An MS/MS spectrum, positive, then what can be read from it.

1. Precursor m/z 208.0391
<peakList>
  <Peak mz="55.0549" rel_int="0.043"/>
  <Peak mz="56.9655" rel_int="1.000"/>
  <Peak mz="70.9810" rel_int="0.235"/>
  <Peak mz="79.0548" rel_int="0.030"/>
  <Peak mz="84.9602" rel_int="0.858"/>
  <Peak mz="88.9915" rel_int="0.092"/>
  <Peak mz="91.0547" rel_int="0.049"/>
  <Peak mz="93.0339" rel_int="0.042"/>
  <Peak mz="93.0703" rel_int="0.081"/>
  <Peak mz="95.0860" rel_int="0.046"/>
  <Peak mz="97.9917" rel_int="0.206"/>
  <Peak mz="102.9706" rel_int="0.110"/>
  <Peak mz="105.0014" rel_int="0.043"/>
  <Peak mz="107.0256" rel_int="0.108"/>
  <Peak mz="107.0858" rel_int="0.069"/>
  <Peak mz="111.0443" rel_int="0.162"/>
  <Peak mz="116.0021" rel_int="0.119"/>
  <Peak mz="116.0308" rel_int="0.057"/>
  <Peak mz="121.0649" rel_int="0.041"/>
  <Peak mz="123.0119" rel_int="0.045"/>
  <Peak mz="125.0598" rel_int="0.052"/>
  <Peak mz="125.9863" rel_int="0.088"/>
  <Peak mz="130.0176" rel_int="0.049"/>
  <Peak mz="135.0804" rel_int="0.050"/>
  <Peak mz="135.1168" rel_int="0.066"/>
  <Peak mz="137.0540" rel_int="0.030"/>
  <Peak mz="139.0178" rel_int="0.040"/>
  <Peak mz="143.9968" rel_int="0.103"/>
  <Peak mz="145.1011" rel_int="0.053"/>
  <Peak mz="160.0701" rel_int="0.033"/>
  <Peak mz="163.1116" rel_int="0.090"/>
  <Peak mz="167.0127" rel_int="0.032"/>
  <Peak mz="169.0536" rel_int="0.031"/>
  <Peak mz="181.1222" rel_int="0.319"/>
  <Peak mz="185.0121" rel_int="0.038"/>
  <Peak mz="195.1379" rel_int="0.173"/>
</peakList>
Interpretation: Reads as inorganic or metal-containing ion. This scan alone may not settle the call. Elutes at 13.9 min.

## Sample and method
Organism or sample type: Arabidopsis thaliana
Instrument: Q Exactive
Study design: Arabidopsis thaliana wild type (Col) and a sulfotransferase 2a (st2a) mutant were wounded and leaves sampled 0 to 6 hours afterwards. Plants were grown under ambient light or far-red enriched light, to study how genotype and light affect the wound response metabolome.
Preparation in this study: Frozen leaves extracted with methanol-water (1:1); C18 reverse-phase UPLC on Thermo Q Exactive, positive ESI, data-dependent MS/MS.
Sample metadata: treatment: wounding; genotype: wild type (Col); method: C18 reverse phase, positive ESI, Q Exactive; extract: methanol-water (1:1); material: leaves; time: 6 h after wounding; setting: ambient light
Dataset: Athaliana WT mutant 0-6h positive mode
